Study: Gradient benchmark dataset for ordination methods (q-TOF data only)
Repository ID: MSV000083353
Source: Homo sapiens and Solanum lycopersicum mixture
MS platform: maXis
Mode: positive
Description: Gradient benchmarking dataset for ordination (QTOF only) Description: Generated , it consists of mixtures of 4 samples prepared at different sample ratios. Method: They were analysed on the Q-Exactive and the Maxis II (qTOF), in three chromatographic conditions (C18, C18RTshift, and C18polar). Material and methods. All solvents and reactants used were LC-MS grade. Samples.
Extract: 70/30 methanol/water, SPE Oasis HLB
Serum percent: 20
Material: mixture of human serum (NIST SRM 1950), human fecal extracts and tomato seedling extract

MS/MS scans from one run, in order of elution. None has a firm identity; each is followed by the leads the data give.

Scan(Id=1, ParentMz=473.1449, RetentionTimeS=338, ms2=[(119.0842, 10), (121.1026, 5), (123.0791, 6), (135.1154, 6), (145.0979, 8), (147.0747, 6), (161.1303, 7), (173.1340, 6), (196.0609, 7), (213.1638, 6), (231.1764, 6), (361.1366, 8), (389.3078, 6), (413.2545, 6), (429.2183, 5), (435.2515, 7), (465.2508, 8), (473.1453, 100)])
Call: The ion is C22H27ClN2NaO6+. This ion alone may not settle the call.

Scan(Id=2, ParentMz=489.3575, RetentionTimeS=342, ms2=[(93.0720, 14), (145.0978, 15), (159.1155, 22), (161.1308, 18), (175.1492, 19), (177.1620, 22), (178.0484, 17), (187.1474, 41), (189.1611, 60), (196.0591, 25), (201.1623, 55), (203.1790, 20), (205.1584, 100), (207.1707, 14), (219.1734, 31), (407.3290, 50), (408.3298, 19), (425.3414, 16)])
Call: Likely euscaphic acid, CC1CCC2(C(=O)O)CCC3(C)C(=CCC4C5(C)CC(O)C(O)C(C)(C)C5CCC43C)C2C1(C)O or a close isomer (C30H48O5, [M+H]+). Likely class: Prenol lipids.
Possible structures for C30H48O5 [M+H]+ (probability): euscaphic acid, CC1CCC2(C(=O)O)CCC3(C)C(=CCC4C5(C)CC(O)C(O)C(C)(C)C5CCC43C)C2C1(C)O: 0.24 | arjunic acid, CC1(C)CCC2(C(=O)O)CCC3(C)C(=CCC4C5(C)CC(O)C(O)C(C)(C)C5CCC43C)C2C1O: 0.07 | CC(C(=O)O)C1(O)CCC2C3=CCC4C5(C)CC(O)C(O)C(C)(C)C5CCC4(C)C3(C)CCC21C: 0.04 | CC1(C)CCC2(C(=O)O)CCC3(C)C(=CCC4C5(C)CC(O)C(O)C(C)(C)C5CCC43C)C2(O)C1: 0.04 | not listed: 0.61
Peaks: 159.1155 C12H15+ | 187.1474 C14H19+ | 201.1623 C15H21+ | 203.1790 C15H23+ | 205.1584 C14H21O+ | 219.1734 C15H23O+ | 407.3290 C29H43O+ | 425.3414 C29H45O2+

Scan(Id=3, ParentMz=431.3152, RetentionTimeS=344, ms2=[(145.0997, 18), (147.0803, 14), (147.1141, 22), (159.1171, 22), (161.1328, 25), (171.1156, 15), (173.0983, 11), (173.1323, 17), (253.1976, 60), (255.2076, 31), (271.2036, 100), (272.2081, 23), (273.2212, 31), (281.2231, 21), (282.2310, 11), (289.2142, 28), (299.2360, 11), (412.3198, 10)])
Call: Likely formula C27H42O4 ([M+H]+, ion C27H43O4+).
Peaks: 147.0803 C10H11O+ | 159.1171 C12H15+ | 161.1328 C12H17+ | 171.1156 C13H15+ | 173.1323 C13H17+ | 271.2036 C19H27O+ | 273.2212 C19H29O+ | 289.2142 C19H29O2+ | 299.2360 C21H31O+

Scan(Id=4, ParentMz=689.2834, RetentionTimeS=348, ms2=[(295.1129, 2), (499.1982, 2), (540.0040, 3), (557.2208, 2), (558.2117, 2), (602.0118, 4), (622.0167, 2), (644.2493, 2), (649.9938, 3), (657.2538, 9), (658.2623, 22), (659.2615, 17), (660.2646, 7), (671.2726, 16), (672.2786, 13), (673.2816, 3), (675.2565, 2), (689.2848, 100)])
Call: Precursor loses H2O to 671.2726, CH4O to 657.2538. Tentative formulas, best first: C39H42N2NaO8+, score 0.77. If right, neutral C39H42N2O8, [M+Na]+. Under C39H42N2NaO8+: assigned ions: 671.2726 C39H40N2NaO7+, 657.2538 C38H38N2NaO7+. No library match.

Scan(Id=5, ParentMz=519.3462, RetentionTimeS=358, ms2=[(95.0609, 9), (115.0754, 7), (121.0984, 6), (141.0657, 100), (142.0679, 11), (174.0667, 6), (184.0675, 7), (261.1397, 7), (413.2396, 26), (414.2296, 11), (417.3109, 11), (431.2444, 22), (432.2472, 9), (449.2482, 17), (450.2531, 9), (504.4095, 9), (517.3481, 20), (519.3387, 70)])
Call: Fragments with one fitting formula: 115.0754 C6H11O2+, 95.0609 C5H7N2+. Formula: undetermined. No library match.

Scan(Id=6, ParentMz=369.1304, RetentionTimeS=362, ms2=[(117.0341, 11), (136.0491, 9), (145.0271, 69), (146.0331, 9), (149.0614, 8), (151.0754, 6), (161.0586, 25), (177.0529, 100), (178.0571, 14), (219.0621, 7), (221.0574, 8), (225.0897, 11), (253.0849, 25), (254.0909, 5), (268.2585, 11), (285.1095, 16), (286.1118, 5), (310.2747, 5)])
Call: The ion is C21H21O6+. A better scan would help confirm this.

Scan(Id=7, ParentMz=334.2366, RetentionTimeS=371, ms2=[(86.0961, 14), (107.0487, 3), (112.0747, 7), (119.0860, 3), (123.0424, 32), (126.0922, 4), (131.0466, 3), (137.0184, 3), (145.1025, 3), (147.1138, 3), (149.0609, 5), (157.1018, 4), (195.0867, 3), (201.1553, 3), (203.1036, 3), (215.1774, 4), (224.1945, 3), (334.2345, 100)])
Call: Ion formula probably C20H32NO3+.

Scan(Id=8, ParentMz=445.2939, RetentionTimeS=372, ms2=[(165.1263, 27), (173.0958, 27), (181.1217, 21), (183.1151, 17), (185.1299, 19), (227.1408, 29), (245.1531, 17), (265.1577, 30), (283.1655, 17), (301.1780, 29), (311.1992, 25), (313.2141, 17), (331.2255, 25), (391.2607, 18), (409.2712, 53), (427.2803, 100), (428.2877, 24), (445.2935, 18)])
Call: Likely formula C27H40O5 ([M+H]+, ion C27H41O5+).
Possible structures for C27H40O5 [M+H]+ (probability): CC1CCC2(OC1)OC1CC3C4CCC5=CC(O)C(O)CC5(C)C4CC(=O)C3(C)C1C2C: 0.19 | CC1CCC2(OC1)OC1CC3C4CCC5CC(O)(O)CCC5(C)C4=CC(=O)C3(C)C1C2C: 0.05 | not listed: 0.76
Peaks: 165.1263 C11H17O+ | 173.0958 C12H13O+ | 181.1217 C11H17O2+ | 245.1531 C16H21O2+ | 301.1780 C19H25O3+ | 311.1992 C21H27O2+ | 313.2141 C21H29O2+ | 331.2255 C21H31O3+ | 391.2607 C27H35O2+ | 409.2712 C27H37O3+ | 445.2935 C27H41O5+ precursor

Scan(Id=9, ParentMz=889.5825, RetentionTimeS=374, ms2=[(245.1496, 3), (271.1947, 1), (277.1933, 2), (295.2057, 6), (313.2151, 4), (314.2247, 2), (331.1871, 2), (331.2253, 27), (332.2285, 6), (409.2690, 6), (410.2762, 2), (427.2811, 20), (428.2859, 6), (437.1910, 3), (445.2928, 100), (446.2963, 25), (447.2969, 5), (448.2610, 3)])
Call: Ion formula probably C54H81O10+.
Peaks: 295.2057 C21H27O+ | 313.2151 C21H29O2+ | 331.2253 C21H31O3+ | 427.2811 C27H39O4+ | 445.2928 C27H41O5+

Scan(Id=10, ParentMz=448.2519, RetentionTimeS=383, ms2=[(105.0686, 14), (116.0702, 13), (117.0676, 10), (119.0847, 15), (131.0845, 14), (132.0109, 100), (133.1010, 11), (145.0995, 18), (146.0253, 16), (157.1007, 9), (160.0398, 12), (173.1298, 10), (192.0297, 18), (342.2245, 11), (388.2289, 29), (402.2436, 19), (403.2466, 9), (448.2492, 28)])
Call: Precursor loses C2H4O2 to 388.2289. Fragments with one fitting formula: 157.1007 C12H13+, 133.1010 C10H13+, 131.0845 C10H11+, 119.0847 C9H11+, 116.0702 C5H10NO2+. Formula: undetermined. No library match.

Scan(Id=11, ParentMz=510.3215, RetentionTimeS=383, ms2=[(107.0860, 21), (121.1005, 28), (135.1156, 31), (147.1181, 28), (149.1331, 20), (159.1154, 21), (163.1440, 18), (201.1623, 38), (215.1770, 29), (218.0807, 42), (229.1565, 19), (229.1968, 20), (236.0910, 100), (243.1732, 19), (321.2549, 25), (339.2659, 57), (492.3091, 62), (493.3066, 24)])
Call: Ion formula probably C31H44NO5+.
Possible structures for C31H45NO6 [M+H-H2O]+ (probability): CC(CCC(=O)Nc1ccc(O)c(C(=O)O)c1)C1CCC2C3CCC4CC(O)CCC4(C)C3CC(O)C12C (in silico): 0.20 | not listed: 0.80
Peaks: 107.0860 C8H11+ | 121.1005 C9H13+ | 135.1156 C10H15+ | 201.1623 C15H21+ | 218.0807 C12H12NO3+ | 236.0910 C12H14NO4+ | 243.1732 C17H23O+ | 339.2659 C24H35O+ | 492.3091 C31H42NO4+

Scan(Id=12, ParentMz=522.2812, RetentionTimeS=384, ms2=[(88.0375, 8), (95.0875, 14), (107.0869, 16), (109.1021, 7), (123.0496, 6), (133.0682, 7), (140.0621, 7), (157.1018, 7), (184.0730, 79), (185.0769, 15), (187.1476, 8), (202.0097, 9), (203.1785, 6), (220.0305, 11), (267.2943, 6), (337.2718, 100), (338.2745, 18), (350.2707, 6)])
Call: Tentatively the lipid LPS 18:2 (C24H44NO9P, [M+H]+).
Peaks: 157.1018 C12H13+ | 184.0730 C5H15NO4P+ | 187.1476 C14H19+ | 202.0097 C3H9NO7P+ | 203.1785 C15H23+ | 337.2718 C21H37O3+

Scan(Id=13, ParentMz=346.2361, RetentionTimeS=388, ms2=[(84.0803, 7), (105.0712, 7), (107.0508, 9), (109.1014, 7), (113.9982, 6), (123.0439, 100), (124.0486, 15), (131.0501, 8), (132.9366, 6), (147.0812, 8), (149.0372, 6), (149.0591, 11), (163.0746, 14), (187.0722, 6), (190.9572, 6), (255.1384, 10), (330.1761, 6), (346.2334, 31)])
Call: The ion is C21H32NO3+. A better scan would help confirm this.
Peaks: 84.0803 C5H10N+ | 109.1014 C8H13+ | 123.0439 C7H7O2+ | 149.0591 C9H9O2+ | 163.0746 C10H11O2+ | 346.2334 C21H32NO3+ precursor

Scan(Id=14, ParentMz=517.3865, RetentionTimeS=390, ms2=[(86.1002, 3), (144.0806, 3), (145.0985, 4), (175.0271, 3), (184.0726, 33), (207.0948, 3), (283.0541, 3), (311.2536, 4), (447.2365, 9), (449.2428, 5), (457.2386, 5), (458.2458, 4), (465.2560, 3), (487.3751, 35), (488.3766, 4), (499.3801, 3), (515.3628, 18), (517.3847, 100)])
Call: Precursor loses CH2O to 487.3751. Fragments with one fitting formula: 144.0806 C10H10N+. Formula: undetermined. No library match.

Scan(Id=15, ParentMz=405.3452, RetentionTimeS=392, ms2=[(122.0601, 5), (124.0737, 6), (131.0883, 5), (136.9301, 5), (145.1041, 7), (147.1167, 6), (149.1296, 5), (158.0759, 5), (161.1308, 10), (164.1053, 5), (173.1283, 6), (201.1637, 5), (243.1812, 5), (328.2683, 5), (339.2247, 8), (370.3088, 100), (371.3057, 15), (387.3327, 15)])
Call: The ion is C25H45N2O2+. A better scan would help confirm this.
Possible structures for C25H41NO2 [M+NH4]+ (probability): CCC1C(O)C2C3CCC(C(C)CC#N)C3(C)CCC2C2(C)CCC(O)CC12: 0.07 | CNC(=O)CCC(C)C1CCC2C3CC=C4CC(O)CCC4(C)C3CCC12C: 0.05 | not listed: 0.88
Peaks: 122.0601 C7H8NO+ | 147.1167 C11H15+ | 173.1283 C8H17N2O2+ | 201.1637 C15H21+ | 370.3088 C25H40NO+ | 371.3057 C24H39N2O+

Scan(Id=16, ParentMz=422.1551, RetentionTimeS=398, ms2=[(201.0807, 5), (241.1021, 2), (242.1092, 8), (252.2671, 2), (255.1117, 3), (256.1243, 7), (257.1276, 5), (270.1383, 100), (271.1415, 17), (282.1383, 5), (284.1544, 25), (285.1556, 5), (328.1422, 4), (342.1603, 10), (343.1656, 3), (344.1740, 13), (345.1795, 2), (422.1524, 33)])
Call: Tentatively CC(C)c1nc(N(C)S(C)(=O)=O)nc(-c2ccc(F)cc2)c1C=CC1OCCO1 or a related isomer (C20H24FN3O4S, [M+H]+).
Peaks: 201.0807 C12H10FN2+ | 242.1092 C14H13FN3+ | 256.1243 C15H15FN3+ | 270.1383 C16H17FN3+ | 282.1383 C17H17FN3+ | 284.1544 C17H19FN3+ | 342.1603 C19H21FN3O2+ | 344.1740 C19H24N2O4+• | 422.1524 C20H25FN3O4S+ precursor

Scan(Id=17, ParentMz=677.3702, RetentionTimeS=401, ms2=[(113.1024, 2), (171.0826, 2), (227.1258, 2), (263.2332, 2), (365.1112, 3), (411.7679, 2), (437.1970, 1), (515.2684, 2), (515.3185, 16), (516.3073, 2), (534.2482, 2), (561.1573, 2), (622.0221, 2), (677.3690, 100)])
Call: Ion formula probably C31H58NaO14+. A better scan would help confirm this.
Peaks: 227.1258 C10H20NaO4+ | 263.2332 C16H32NaO+ | 437.1970 C17H34NaO11+ | 515.2684 C22H43O13+ | 515.3185 C25H48NaO9+ | 677.3690 C31H58NaO14+ precursor

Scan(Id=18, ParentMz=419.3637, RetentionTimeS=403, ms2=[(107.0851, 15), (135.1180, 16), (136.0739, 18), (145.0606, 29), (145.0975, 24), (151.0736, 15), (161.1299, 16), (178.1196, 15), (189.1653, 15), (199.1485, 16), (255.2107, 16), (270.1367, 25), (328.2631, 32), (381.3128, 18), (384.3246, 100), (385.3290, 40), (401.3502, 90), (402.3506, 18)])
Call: Ion formula probably C26H47N2O2+.

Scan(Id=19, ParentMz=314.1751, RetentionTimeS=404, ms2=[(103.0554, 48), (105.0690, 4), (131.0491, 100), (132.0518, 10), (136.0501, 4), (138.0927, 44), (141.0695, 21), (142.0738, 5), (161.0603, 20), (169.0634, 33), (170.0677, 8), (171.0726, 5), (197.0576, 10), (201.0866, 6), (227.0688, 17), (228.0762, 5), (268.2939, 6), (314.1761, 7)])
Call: The ion is C19H24NO3+. Likely class: Benzodioxoles. A better scan would help confirm this.
Peaks: 131.0491 C9H7O+ | 141.0695 C11H9+ | 169.0634 C12H9O+ | 227.0688 C14H11O3+ | 314.1761 C19H24NO3+ precursor

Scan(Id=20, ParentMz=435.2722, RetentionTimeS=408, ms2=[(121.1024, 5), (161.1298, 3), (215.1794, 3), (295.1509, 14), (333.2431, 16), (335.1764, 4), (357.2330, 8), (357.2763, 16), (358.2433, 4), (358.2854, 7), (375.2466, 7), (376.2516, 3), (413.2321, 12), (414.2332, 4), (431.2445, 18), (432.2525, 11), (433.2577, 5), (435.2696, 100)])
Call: Ion formula probably C23H40NaO6+. A better scan would help confirm this.

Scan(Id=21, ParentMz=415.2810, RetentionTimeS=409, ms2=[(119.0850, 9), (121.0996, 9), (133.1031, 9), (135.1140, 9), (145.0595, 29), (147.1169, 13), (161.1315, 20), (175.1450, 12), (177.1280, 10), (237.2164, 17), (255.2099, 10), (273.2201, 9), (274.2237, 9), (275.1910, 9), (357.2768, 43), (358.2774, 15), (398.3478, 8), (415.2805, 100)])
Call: Tentatively Hyodeoxycholic acid, CC(CCC(=O)O)C1CCC2C3CC(O)C4CC(O)CCC4(C)C3CCC12C or a related isomer (C24H40O4, [M+Na]+).

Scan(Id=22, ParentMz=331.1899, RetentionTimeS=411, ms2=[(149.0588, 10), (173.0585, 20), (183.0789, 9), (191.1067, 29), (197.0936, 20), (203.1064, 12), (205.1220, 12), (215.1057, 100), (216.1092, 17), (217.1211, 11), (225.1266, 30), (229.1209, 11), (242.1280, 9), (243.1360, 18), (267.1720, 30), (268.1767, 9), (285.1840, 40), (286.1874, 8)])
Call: [M+H]+ of C20H26O4; best candidate, uncertain: Carnosol, CC(C)c1cc2c(c(O)c1O)C13CCCC(C)(C)C1CC2OC3=O. Likely class: Prenol lipids.
Possible structures for C20H26O4 [M+H]+ (probability): Carnosol, CC(C)c1cc2c(c(O)c1O)C13CCCC(C)(C)C1CC2OC3=O: 0.64 | CC(C)c1cc2c(c(O)c1O)C1C3CCC(C)(C)C1CC2OC3=O: 0.05 | CC(C)c1cc(O)c2c(c1O)C1CC3C(C)(C)CCCC23C(=O)O1: 0.04 | CC(C)C1=CC(=O)C2=C(CCC3C(C)(C)CCCC23C(=O)O)C1=O: 0.03 | not listed: 0.24
Peaks: 149.0588 C9H9O2+ | 173.0585 C11H9O2+ | 183.0789 C13H11O+ | 191.1067 C12H15O2+ | 203.1064 C13H15O2+ | 205.1220 C13H17O2+ | 215.1057 C14H15O2+ | 217.1211 C14H17O2+ | 225.1266 C16H17O+ | 229.1209 C15H17O2+ | 243.1360 C16H19O2+ | 285.1840 C19H25O2+

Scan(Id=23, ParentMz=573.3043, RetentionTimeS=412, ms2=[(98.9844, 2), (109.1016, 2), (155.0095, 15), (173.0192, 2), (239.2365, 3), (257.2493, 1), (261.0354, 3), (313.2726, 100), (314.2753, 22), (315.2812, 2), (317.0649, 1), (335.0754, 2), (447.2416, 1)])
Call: Likely the lipid LPI 16:0 (C25H49O12P, [M+H]+).
Peaks: 155.0095 C3H8O5P+ | 313.2726 C19H37O3+

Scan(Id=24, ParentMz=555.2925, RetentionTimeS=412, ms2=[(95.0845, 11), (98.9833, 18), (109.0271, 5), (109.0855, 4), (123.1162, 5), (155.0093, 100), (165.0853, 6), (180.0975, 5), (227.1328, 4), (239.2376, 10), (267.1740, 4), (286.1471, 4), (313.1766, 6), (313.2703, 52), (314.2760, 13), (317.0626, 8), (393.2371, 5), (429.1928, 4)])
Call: Tentatively the lipid LPI 16:0 (C25H49O12P, [M+H-H2O]+).
Peaks: 95.0845 C7H11+ | 98.9833 H4O4P+ | 123.1162 C9H15+ | 155.0093 C3H8O5P+ | 239.2376 C16H31O+ | 267.1740 C19H23O+ | 313.1766 C13H30O6P+ | 317.0626 C9H18O10P+ | 393.2371 C19H38O6P+

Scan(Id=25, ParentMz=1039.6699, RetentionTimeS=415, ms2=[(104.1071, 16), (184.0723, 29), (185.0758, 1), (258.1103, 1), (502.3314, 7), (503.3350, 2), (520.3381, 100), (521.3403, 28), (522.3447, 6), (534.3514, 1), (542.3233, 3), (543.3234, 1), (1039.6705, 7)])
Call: Ion formula probably C52H101N2O14P2+. Much of the strong signal is not assigned to this ion.
